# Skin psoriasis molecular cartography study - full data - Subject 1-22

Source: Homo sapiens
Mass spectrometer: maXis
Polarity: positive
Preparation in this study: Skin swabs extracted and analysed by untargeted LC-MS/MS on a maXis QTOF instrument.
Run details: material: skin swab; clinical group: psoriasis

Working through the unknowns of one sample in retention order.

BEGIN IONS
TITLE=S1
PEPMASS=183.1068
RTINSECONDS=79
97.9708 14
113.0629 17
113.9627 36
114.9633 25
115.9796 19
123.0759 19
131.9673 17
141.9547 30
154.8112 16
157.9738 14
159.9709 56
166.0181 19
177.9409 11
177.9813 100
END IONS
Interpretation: Likely inorganic or metal-containing ion. A better scan would help confirm this.

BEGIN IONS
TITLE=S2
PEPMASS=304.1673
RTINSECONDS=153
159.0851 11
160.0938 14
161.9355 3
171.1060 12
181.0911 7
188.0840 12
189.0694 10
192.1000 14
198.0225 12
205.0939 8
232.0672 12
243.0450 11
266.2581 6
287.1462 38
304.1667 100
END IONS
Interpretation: Best ion formula, uncertain: C16H22N3O3+. A better scan would help confirm this. Much of the strong signal is not assigned to this ion.

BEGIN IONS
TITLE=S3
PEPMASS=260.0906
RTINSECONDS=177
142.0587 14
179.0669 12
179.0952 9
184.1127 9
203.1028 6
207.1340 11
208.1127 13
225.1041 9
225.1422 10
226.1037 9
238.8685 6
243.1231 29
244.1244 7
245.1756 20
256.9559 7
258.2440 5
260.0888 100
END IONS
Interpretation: Best ion formula, uncertain: C12H15NNaO4+. Another ion of the same compound would help confirm this.

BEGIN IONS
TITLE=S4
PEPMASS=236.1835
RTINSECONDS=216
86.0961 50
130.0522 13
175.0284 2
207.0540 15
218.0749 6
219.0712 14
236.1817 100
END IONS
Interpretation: Likely formula C14H22N2O ([M+H]+, ion C14H23N2O+). The selected precursor is its M+1 isotope peak.

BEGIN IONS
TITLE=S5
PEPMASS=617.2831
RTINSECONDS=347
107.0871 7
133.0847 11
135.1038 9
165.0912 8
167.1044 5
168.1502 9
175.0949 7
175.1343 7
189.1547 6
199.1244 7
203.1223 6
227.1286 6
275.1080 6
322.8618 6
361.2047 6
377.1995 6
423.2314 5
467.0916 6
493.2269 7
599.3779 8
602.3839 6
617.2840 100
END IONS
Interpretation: Best ion formula, uncertain: C38H42NaO6+. Another ion of the same compound would help confirm this.

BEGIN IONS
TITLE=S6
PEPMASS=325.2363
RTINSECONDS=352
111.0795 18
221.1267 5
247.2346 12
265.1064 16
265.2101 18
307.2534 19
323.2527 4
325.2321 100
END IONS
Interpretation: Best ion formula, uncertain: C17H34NaO4+. Another ion of the same compound would help confirm this.

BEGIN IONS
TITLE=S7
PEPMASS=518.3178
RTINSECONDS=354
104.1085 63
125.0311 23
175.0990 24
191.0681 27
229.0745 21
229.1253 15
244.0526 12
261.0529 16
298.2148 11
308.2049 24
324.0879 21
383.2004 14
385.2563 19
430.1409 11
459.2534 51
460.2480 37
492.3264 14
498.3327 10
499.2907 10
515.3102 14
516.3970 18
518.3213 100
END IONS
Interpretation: Best ion formula, uncertain: C24H50NNaO7P+. A better scan would help confirm this.

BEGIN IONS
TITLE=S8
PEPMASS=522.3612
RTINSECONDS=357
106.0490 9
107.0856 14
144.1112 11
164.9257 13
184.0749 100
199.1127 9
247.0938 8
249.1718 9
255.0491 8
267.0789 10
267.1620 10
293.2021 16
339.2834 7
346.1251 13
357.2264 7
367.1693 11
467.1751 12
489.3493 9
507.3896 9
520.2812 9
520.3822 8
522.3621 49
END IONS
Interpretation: Fragments with one fitting formula: 107.0856 C8H11+, 106.0490 C3H8NO3+. No formula scored well. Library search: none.

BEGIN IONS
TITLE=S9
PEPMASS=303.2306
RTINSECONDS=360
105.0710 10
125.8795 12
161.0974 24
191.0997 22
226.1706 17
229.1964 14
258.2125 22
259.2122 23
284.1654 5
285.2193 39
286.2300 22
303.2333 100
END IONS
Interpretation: Likely formula C20H30O2 ([M+H]+, ion C20H31O2+).

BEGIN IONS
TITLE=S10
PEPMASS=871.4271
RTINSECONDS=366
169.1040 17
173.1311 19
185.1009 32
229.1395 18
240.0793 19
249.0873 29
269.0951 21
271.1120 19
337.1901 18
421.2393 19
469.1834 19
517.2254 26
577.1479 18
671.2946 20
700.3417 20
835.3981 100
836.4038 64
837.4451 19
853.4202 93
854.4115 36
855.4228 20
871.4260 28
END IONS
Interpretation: Mass differences fit H2O to 853.4202. No formula scored well. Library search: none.

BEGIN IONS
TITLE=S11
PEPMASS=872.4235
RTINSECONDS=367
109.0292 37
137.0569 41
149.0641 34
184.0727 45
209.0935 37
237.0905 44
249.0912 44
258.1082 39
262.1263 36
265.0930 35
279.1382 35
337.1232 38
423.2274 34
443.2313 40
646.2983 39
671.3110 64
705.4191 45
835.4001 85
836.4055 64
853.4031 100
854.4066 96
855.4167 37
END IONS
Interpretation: Mass differences fit 2 H2O to 836.4055. Fragments with one fitting formula: 109.0292 C6H5O2+. No formula scored well. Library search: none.

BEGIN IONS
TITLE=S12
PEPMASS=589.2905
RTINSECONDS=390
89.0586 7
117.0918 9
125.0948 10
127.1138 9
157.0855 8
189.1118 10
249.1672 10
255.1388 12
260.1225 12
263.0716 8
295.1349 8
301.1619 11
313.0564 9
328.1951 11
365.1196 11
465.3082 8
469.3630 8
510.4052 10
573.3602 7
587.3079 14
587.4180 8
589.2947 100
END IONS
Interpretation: Fragments with one fitting formula: 117.0918 C6H13O2+, 89.0586 C4H9O2+. Commonly read as 89.0586 (polyethylene glycol unit), though other structures fit. No formula scored well. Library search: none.

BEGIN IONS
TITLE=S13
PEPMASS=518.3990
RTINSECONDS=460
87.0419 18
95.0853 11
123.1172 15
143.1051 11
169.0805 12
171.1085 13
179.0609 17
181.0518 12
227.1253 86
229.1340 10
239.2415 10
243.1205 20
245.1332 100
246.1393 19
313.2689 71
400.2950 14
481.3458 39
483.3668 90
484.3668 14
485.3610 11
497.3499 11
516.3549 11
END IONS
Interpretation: Fragments with one fitting formula: 123.1172 C9H15+, 95.0853 C7H11+. No formula scored well. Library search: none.

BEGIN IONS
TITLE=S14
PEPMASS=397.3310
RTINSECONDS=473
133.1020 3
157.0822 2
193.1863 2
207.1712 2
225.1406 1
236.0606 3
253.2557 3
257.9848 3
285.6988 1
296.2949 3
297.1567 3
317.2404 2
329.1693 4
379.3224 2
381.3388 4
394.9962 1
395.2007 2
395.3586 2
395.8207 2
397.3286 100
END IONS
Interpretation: Best ion formula, uncertain: C22H46NaO4+. Another ion of the same compound would help confirm this.

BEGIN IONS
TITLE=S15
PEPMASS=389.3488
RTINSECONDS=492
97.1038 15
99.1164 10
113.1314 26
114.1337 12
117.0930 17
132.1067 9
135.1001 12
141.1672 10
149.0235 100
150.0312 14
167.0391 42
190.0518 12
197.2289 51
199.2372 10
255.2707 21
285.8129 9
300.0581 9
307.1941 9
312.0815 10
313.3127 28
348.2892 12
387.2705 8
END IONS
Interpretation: Fragments with one fitting formula: 113.1314 C8H17+, 99.1164 C7H15+. No formula scored well. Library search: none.

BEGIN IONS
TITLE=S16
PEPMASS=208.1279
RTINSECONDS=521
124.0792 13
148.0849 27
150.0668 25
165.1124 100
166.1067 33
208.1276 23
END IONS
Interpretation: Best ion formula, uncertain: C10H15N4O+. The selected precursor is its M+1 isotope peak.

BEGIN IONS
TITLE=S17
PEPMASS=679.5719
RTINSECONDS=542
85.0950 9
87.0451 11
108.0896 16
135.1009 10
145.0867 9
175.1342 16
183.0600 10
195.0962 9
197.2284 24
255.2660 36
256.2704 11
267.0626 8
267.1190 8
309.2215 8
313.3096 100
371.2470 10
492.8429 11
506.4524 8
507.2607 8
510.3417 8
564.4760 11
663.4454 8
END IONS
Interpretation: Fragments with one fitting formula: 135.1009 C6H15O3+, 87.0451 C4H7O2+. No formula scored well. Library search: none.

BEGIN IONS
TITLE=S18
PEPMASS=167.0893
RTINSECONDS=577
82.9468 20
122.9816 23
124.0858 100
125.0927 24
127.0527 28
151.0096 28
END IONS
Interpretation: Best ion formula, uncertain: C9H12NO2+. The selected precursor is its M+1 isotope peak.
